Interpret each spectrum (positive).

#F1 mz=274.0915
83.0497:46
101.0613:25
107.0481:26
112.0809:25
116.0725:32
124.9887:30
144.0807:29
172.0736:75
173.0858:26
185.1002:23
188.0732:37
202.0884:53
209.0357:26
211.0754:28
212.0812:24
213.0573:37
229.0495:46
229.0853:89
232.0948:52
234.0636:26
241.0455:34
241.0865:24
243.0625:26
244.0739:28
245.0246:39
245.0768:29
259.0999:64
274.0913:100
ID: Fragments with one fitting formula: 144.0807 C10H10N+, 83.0497 C5H7O+. It comes off at 0.7 min.

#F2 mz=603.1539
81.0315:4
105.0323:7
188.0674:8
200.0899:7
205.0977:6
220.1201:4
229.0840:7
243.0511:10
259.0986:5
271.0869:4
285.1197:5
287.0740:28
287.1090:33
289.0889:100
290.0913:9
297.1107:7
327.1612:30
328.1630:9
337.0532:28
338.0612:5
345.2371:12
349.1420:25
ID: Tentative composition C23H32NaO17+. Estimated probability 0.51. It comes off at 1.1 min.
Fragment ions: m/z 81.0315 C3H6NaO+ | m/z 229.0840 C12H14NaO3+ | m/z 287.0740 C10H16NaO8+ | m/z 287.1090 C11H20NaO7+ | m/z 289.0889 C10H18NaO8+ | m/z 297.1107 C18H17O4+ | m/z 337.0532 C13H14NaO9+

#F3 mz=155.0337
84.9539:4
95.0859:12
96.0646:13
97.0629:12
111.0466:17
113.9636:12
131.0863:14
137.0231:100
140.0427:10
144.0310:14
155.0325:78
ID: Likely formula C7H6O4 ([M+H]+, ion C7H7O4+). It comes off at 1.1 min.

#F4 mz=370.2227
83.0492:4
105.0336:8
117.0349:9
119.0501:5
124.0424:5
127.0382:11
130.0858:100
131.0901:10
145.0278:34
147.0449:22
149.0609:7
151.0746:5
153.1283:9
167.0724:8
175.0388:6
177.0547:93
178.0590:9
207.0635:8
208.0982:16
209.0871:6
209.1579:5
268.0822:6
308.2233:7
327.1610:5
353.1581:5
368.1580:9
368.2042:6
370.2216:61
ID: Ranked ion formulas (unconfirmed): C19H32NO6+ (49% of fragment height). The first would be C19H31NO6 as [M+H]+. Assuming C19H32NO6+: fragment formulas: 177.0547 C10H9O3+, 175.0388 C10H7O3+, 151.0746 C9H11O2+, 147.0449 C9H7O2+, 145.0278 C9H5O2+, 130.0858 C6H12NO2+, 127.0382 C6H7O3+, 105.0336 C7H5O+, 83.0492 C5H7O+. It comes off at 1.5 min.

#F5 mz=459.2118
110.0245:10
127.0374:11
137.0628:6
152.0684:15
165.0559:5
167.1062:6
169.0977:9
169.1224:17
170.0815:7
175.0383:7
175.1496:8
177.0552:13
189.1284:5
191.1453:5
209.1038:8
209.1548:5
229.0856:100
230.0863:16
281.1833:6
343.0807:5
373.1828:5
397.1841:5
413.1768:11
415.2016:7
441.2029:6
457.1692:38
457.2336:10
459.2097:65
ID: Fragments with one fitting formula: 170.0815 C8H12NO3+, 169.1224 C10H17O2+. It comes off at 1.9 min.

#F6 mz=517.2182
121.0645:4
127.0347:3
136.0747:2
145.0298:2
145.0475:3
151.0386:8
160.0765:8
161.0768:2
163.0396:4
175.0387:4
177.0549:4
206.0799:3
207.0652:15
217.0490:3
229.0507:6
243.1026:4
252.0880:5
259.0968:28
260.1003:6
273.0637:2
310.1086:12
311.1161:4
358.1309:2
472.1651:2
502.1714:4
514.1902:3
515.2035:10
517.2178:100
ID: Fragments with one fitting formula: 121.0645 C8H9O+. It comes off at 2.0 min.

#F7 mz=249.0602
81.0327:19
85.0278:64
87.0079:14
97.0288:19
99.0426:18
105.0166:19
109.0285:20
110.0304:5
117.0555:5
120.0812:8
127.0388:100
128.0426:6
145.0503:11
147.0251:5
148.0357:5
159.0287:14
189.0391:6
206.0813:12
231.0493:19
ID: [M+H-H2O]+ of C9H14O9; a weak lead is O=C(O)CC(=O)OCC1OC(O)C(O)C(O)C1O or something close to it. Estimated probability 0.62. It comes off at 2.0 min.
Candidates for C9H14O9 [M+H-H2O]+, with the chance of each: O=C(O)CC(=O)OCC1OC(O)C(O)C(O)C1O, p=0.62 | O=CC(O)C(O)C(O)C(O)COC(=O)CC(=O)O, p=0.03 | none of these, p=0.35
Fragment ions: m/z 81.0327 C5H5O+ | m/z 85.0278 C4H5O2+ | m/z 87.0079 C3H3O3+ | m/z 97.0288 C5H5O2+ | m/z 109.0285 C6H5O2+ | m/z 117.0555 C5H9O3+ | m/z 127.0388 C6H7O3+ | m/z 145.0503 C6H9O4+ | m/z 159.0287 C6H7O5+ loss of C3H6O3 | m/z 189.0391 C7H9O6+ loss of C2H4O2 | m/z 231.0493 C9H11O7+ loss of H2O

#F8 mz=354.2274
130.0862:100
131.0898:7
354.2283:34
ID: Tentative composition C19H32NO5+. This scan alone may not settle the call. Estimated probability 0.88. It comes off at 2.1 min.
Candidates for C19H31NO5 [M+H]+, with the chance of each: CCC1(OC(=O)C2CCN(C(=O)OC3(C)CCCC3)CC2)CCCO1, p=0.11 | none of these, p=0.89
Fragment ions: m/z 130.0862 C6H12NO2+ | m/z 354.2283 C19H32NO5+ (precursor)

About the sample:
Sample origin: Citrus sinensis
MS platform: maXis 4G
Preparation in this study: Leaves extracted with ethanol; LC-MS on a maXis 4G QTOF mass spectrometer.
Material: leaf
Method: maXis 4G LC-MS
Extract: ethanol
Study: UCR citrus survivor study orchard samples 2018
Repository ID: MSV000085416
